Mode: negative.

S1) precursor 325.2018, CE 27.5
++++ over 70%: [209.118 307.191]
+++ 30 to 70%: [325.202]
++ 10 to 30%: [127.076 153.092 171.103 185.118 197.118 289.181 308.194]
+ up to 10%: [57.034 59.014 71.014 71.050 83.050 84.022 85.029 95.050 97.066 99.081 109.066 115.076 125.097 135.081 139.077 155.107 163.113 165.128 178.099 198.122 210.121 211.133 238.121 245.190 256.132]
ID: The ion is C18H29O5-. Confidence 1.00.
Assigned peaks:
325.202 C18H29O5- (precursor)
289.181 C18H25O3-
209.118 C12H17O3-
197.118 C11H17O3-
185.118 C10H17O3-
171.103 C9H15O3-
163.113 C11H15O-
155.107 C9H15O2-
153.092 C9H13O2-
139.077 C8H11O2-
127.076 C7H11O2-
125.097 C8H13O-
97.066 C6H9O-
83.050 C5H7O-
71.014 C3H3O2-

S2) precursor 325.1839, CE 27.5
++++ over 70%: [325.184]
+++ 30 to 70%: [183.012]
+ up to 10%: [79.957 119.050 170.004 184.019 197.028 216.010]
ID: [M-H]- of C18H30O3S; a weak lead is 4-dodecan-6-ylbenzenesulfonic acid, CCCCCCC(CCCCC)c1ccc(S(=O)(=O)O)cc1 or something close to it. Class: Benzene and substituted derivatives. Confidence 0.52.
Assigned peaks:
325.184 C18H29O3S- (precursor)
197.028 C9H9O3S-
183.012 C8H7O3S-
Structure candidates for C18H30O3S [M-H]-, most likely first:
4-dodecan-3-ylbenzenesulfonic acid, CCCCCCCCCC(CC)c1ccc(S(=O)(=O)O)cc1: 0.30
4-dodecan-2-ylbenzenesulfonic acid, CCCCCCCCCCC(C)c1ccc(S(=O)(=O)O)cc1: 0.09
4-dodecan-6-ylbenzenesulfonic acid, CCCCCCC(CCCCC)c1ccc(S(=O)(=O)O)cc1: 0.03
4-(4,6,8-trimethylnonan-3-yl)benzenesulfonic acid, CCC(c1ccc(S(=O)(=O)O)cc1)C(C)CC(C)CC(C)C: 0.03
none of these: 0.55

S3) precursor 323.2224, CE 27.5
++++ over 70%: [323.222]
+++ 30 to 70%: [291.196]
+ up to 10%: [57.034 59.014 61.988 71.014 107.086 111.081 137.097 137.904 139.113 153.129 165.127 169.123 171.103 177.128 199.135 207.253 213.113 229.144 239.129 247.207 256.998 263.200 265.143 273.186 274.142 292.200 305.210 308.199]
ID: Ion C19H31O4-, likely [M-H]- of C19H32O4; structure open.

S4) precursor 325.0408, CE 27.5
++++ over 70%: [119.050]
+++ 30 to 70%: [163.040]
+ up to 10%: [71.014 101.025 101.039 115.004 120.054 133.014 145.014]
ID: Candidate ion formulas, none certain: C10H13O12- (88% of fragment height). Top candidate: [M-H]- of C10H14O12. Under C10H13O12-: assigned ions: 133.014 C4H5O5-, 71.014 C3H3O2-.

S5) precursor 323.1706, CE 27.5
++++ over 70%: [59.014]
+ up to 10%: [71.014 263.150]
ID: Ion C14H27O8-, likely [M+CH3COO]- of C12H24O6; structure open. Confidence 0.89.
Assigned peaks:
59.014 C2H3O2-

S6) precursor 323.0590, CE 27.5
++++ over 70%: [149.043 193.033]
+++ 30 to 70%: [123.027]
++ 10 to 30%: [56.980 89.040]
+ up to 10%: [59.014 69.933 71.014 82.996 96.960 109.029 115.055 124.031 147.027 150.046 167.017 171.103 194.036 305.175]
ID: Fragments with one fitting formula: 89.040 C7H5-, 59.014 C2H3O2-.

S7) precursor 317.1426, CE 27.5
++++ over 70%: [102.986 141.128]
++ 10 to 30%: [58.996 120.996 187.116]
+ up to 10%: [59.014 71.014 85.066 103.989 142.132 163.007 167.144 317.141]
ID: Candidate ion formulas, none certain: C15H25O5S- (79% of fragment height). Top candidate: [M-H]- of C15H26O5S. Under C15H25O5S-: fragments: 187.116 C10H19OS-, 141.128 C9H17O-, 120.996 C3H5O3S-, 102.986 C3H3O2S-, 85.066 C5H9O-, 59.014 C2H3O2-, 58.996 C2H3S-.

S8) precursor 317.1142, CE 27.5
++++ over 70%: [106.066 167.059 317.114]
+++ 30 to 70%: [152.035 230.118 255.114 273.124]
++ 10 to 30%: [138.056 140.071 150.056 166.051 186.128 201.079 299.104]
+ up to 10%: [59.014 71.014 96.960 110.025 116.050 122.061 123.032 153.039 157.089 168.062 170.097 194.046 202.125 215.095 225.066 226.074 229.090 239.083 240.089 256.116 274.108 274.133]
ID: Ion C16H17N2O5-, likely [M-H]- of C16H18N2O5; structure open. Confidence 0.90.
Assigned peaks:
317.114 C16H17N2O5- (precursor)
299.104 C16H15N2O4-
273.124 C15H17N2O3-
255.114 C15H15N2O2-
240.089 C11H14NO5-
201.079 C12H11NO2-•
186.128 C13H16N-
167.059 C8H9NO3-•
166.051 C8H8NO3-
152.035 C7H6NO3-
150.056 C8H8NO2-
140.071 C7H10NO2-
138.056 C7H8NO2-
122.061 C7H8NO-
116.050 C8H6N-
106.066 C7H8N-

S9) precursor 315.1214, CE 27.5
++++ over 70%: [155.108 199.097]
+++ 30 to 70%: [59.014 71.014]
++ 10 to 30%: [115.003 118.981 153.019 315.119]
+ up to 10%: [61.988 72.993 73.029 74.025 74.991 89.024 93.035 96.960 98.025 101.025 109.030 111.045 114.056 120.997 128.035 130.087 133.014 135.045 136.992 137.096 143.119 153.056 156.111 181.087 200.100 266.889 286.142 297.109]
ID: Fragments with one fitting formula: 155.108 C9H15O2-, 153.056 C8H9O3-, 143.119 C7H15N2O-, 114.056 C5H8NO2-, 111.045 C6H7O2-, 101.025 C4H5O3-, 71.014 C3H3O2-, 59.014 C2H3O2-. Candidate ion formulas, none certain: C14H15N6O3- (63% of fragment height).

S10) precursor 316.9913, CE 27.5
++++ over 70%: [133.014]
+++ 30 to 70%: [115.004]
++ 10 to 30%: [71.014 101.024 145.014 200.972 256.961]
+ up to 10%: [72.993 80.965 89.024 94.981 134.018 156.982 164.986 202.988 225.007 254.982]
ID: Fragments with one fitting formula: 115.004 C4H3O4-, 101.024 C4H5O3-, 71.014 C3H3O2-. Candidate ion formulas, none certain: C10H9N2O6S2- (73% of fragment height).

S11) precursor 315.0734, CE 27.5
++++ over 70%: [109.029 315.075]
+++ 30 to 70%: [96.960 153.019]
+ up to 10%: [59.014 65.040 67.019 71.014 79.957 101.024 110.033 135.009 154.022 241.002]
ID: [M-H]- of C13H16O9; a weak lead is 2,3-dihydroxybenzoic acid 3-O-glucoside, O=C(O)c1cccc(OC2OC(CO)C(O)C(O)C2O)c1O or something close to it. Class: Organooxygen compounds. Confidence 0.51.
Assigned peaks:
315.075 C13H15O9- (precursor)
153.019 C7H5O4-
109.029 C6H5O2-
65.040 C5H5-
Structure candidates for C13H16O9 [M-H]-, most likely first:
2,3-dihydroxybenzoic acid 3-O-glucoside, O=C(O)c1cccc(OC2OC(CO)C(O)C(O)C2O)c1O: 0.17
Protocatechuic acid 3-glucoside, O=C(O)c1ccc(O)c(OC2OC(CO)C(O)C(O)C2O)c1: 0.09
Protocatechuic acid 4-O-beta-glucoside, O=C(O)c1ccc(OC2OC(CO)C(O)C(O)C2O)c(O)c1: 0.06
none of these: 0.68

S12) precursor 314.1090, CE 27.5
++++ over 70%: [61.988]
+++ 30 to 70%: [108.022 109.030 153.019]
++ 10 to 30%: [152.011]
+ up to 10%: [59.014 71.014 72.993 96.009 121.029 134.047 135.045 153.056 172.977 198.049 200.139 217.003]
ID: Fragments with one fitting formula: 109.030 C6H5O2-, 71.014 C3H3O2-, 59.014 C2H3O2-.

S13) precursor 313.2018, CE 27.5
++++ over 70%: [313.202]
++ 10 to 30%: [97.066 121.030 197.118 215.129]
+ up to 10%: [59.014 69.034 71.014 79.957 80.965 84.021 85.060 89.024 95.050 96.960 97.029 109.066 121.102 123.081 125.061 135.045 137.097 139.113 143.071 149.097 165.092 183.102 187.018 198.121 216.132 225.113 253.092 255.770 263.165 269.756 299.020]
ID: Ion C17H29O5-, likely [M-H]- of C17H30O5; structure open. Class: Fatty Acyls. Confidence 0.96.
Assigned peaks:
313.202 C17H29O5- (precursor)
215.129 C11H19O4-
197.118 C11H17O3-
183.102 C10H15O3-
165.092 C10H13O2-
149.097 C10H13O-
143.071 C7H11O3-
139.113 C9H15O-
137.097 C9H13O-
135.045 C8H7O2-
125.061 C7H9O2-
123.081 C8H11O-
121.102 C9H13-
121.030 C7H5O2-
109.066 C7H9O-
97.066 C6H9O-
97.029 C5H5O2-
95.050 C6H7O-
89.024 C3H5O3-
71.014 C3H3O2-
69.034 C4H5O-
59.014 C2H3O2-
Structure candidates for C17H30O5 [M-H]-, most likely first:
CCC=CCC(O)C(C=CC(O)CCCCCC(=O)O)OC (in silico): 0.07
none of these: 0.93

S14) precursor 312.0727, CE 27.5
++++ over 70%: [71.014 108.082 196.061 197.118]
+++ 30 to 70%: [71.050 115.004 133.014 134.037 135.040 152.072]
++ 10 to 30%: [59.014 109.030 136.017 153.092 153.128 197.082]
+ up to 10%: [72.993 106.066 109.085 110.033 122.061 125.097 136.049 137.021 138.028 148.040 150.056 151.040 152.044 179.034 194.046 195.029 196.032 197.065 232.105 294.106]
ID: Ion C13H14NO8-, likely [M-H]- of C13H15NO8; structure open. Confidence 0.97.
Assigned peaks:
197.082 C10H13O4-
196.061 C9H10NO4-
194.046 C9H8NO4-
152.072 C8H10NO2-
151.040 C8H7O3-
148.040 C8H6NO2-
136.017 C7H4O3-•
134.037 C8H6O2-•
133.014 C4H5O5-
115.004 C4H3O4-
109.030 C6H5O2-
108.082 C7H10N-
106.066 C7H8N-
72.993 C2HO3-
71.050 C4H7O-
71.014 C3H3O2-
59.014 C2H3O2-

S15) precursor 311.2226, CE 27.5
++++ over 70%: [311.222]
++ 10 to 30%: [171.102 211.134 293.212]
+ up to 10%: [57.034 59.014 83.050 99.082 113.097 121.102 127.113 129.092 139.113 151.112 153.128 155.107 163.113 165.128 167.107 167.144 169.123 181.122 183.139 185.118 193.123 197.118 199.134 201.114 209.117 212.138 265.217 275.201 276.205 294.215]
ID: The ion is C18H31O4-. Confidence 1.00.
Assigned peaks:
311.222 C18H31O4- (precursor)
211.134 C12H19O3-
201.114 C10H17O4-
199.134 C11H19O3-
197.118 C11H17O3-
193.123 C12H17O2-
185.118 C10H17O3-
183.139 C11H19O2-
171.102 C9H15O3-
167.144 C11H19O-
163.113 C11H15O-
151.112 C10H15O-
139.113 C9H15O-
129.092 C7H13O2-
127.113 C8H15O-
121.102 C9H13-
113.097 C7H13O-
99.082 C6H11O-
59.014 C2H3O2-
57.034 C3H5O-

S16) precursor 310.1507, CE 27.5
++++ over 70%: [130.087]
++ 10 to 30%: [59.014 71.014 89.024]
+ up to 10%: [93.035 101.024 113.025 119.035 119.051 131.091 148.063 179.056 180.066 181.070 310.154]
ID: Best ion formula, uncertain: C12H24NO8-. Confidence 0.83.
Assigned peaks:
310.154 C12H24NO8- (precursor)
180.066 C9H10NO3-
179.056 C6H11O6-
130.087 C6H12NO2-
113.025 C5H5O3-
101.024 C4H5O3-
89.024 C3H5O3-
71.014 C3H3O2-
59.014 C2H3O2-

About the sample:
Organism listed for the study: Solanum nigrum
Mass spectrometer: Q Exactive
Project: Reference metabolome of Solanum nigrum, several tissues, redundant spectra removed
